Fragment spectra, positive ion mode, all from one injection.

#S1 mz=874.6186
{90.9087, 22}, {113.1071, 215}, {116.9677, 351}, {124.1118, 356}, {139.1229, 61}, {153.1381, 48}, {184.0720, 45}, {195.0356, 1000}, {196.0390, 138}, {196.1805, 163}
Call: Fragments with one fitting formula: 139.1229 C8H15N2+, 124.1118 C8H14N+, 113.1071 C6H13N2+. Retention 51.2 min.

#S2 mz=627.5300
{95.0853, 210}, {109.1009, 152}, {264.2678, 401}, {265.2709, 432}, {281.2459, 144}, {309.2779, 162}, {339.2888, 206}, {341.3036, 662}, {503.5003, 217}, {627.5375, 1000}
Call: Fragments with one fitting formula: 109.1009 C8H13+, 95.0853 C7H11+. Retention 51.6 min.

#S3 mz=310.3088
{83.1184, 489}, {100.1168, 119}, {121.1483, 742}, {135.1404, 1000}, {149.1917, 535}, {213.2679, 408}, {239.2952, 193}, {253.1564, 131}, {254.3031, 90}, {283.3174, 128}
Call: Ion formula C20H40NO+; adduct and structure open. This scan alone may not settle the call. Some main peaks are unassigned, so the spectrum may be mixed. Retention 51.7 min.

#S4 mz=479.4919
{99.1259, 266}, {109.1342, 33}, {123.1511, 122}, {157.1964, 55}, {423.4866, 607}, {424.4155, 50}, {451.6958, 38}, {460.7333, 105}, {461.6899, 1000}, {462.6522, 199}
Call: Ion formula C31H63N2O+; adduct and structure open. This scan alone may not settle the call. Some main peaks are unassigned, so the spectrum may be mixed. Retention 51.8 min.

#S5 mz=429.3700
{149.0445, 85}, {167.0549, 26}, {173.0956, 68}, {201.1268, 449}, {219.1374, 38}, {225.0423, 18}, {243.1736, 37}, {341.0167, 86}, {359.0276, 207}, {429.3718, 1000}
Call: Reads as siloxane background ion. Confidence 0.95. Retention 51.8 min.

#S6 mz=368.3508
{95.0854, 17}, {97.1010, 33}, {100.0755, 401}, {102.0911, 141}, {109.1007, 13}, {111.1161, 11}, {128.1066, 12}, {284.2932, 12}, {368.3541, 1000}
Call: Ion C23H46NO2+, likely [M+H]+ of C23H45NO2; structure open. Confidence 0.76. Retention 52.1 min.
Fragment ions: m/z 368.3541 precursor | m/z 102.0911 C5H12NO+ | m/z 100.0755 C5H10NO+ | m/z 97.1010 C7H13+ | m/z 95.0854 C7H11+

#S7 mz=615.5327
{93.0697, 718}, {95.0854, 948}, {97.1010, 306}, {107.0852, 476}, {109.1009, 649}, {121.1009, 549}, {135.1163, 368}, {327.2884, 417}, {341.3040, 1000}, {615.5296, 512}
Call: Tentative composition C40H71O4+. Confidence 0.87. Retention 52.1 min.
Fragment ions: m/z 615.5296 precursor | m/z 341.3040 C21H41O3+ | m/z 327.2884 C20H39O3+ | m/z 135.1163 C10H15+ | m/z 121.1009 C9H13+ | m/z 109.1009 C8H13+ | m/z 107.0852 C8H11+ | m/z 97.1010 C7H13+ | m/z 95.0854 C7H11+ | m/z 93.0697 C7H9+

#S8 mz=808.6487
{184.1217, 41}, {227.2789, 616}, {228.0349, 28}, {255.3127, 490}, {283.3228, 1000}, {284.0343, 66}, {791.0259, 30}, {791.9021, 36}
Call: Ion formula C44H90NO11+; adduct and structure open. This scan alone may not settle the call. Some main peaks are unassigned, so the spectrum may be mixed. Retention 52.2 min.

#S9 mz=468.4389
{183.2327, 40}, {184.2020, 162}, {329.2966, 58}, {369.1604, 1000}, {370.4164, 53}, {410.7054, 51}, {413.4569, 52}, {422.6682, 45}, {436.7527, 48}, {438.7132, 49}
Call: Ion formula C29H58NO3+; adduct and structure open. This scan alone may not settle the call. Some main peaks are unassigned, so the spectrum may be mixed. Retention 52.3 min.

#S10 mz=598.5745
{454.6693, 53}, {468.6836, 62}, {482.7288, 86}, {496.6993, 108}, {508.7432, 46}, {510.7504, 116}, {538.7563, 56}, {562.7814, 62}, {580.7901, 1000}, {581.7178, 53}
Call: Tentative composition C37H76NO4+. Some main peaks are unassigned, so the spectrum may be mixed. Retention 52.4 min.

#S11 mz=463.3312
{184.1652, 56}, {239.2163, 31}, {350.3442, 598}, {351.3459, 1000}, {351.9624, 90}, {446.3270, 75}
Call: Ion formula C30H43N2O2+; adduct and structure open. This scan alone may not settle the call. Retention 52.5 min.

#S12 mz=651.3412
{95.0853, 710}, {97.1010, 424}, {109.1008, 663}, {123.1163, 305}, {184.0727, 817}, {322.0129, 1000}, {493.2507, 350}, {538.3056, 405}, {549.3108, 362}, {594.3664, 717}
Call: Fragments with one fitting formula: 123.1163 C9H15+, 109.1008 C8H13+, 97.1010 C7H13+, 95.0853 C7H11+. Retention 52.7 min.

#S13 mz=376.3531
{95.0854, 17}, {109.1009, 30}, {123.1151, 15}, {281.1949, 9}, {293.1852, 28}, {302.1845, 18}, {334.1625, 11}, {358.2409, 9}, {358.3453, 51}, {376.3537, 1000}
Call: Fragments with one fitting formula: 109.1009 C8H13+, 95.0854 C7H11+. Retention 52.7 min.

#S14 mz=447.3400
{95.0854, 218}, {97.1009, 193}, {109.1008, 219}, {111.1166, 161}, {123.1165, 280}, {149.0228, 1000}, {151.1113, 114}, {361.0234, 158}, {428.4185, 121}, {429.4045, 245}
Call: Fragments with one fitting formula: 123.1165 C9H15+, 111.1166 C8H15+, 109.1008 C8H13+, 97.1009 C7H13+, 95.0854 C7H11+. Retention 52.8 min.

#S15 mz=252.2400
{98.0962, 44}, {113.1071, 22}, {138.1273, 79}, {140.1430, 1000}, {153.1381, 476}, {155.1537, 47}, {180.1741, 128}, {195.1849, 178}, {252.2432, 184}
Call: Ion C15H30N3+, likely [M+H]+ of C15H29N3; structure open. Confidence 0.76. Retention 52.9 min.
Fragment ions: m/z 252.2432 precursor | m/z 195.1849 C12H23N2+ loss of C3H7N | m/z 180.1741 C12H22N+ loss of C3H8N2 | m/z 155.1537 C9H19N2+ loss of C6H11N | m/z 153.1381 C9H17N2+ loss of C6H13N | m/z 140.1430 C9H18N+ loss of C6H12N2 | m/z 138.1273 C9H16N+ loss of C6H14N2 | m/z 98.0962 C6H12N+ loss of C9H18N2

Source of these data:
Sample origin: Homo sapiens
MS platform: LTQ Orbitrap Velos
Sample metadata: material: primary human airway epithelial cells; treatment: icMERS-CoV infection; method: lipidomics LC-MS/MS positive mode, HSS T3 column, LTQ Orbitrap Velos; time: 24 h
Dataset: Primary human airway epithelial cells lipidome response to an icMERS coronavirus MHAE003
